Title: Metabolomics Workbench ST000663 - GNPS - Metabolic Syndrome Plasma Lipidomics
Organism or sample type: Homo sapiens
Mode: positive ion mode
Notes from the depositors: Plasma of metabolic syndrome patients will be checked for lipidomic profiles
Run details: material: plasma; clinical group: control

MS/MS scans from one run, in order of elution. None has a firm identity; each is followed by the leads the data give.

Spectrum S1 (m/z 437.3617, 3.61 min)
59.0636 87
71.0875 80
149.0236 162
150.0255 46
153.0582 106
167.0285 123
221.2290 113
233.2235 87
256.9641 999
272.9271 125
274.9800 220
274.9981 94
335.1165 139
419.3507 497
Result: Ion formula probably C27H49O4+. Another ion of the same compound would help confirm this. Much of the strong signal is not assigned to this ion.

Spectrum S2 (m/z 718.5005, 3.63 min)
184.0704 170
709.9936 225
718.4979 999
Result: Ion formula probably C38H73NO9P+. A better scan would help confirm this.

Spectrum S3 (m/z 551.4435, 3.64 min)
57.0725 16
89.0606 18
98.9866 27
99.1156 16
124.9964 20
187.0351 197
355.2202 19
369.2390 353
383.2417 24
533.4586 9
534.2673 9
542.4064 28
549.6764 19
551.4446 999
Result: Ion formula probably C30H64O6P+. Confidence 0.52.
Chance of each structure for C30H63O6P [M+H]+: bis(2-tridecoxyethyl) hydrogen phosphate, CCCCCCCCCCCCCOCCOP(=O)(O)OCCOCCCCCCCCCCCCC (23%); bis[2-(11-methyldodecoxy)ethyl] hydrogen phosphate, CC(C)CCCCCCCCCCOCCOP(=O)(O)OCCOCCCCCCCCCCC(C)C (7%); CCCCCCCCCCCCCCCCCCOC(C(CO)OC)P(=O)(O)OCCCCCCCC (3%); bis[2-(2,5,9-trimethyldecoxy)ethyl] hydrogen phosphate, CC(C)CCCC(C)CCC(C)COCCOP(=O)(O)OCCOCC(C)CCC(C)CCCC(C)C (3%); something else (64%)
Peak formulas, by exact mass: 369.2390: C17H38O6P+ loss of C13H26; 551.4446: C30H64O6P+ (precursor)
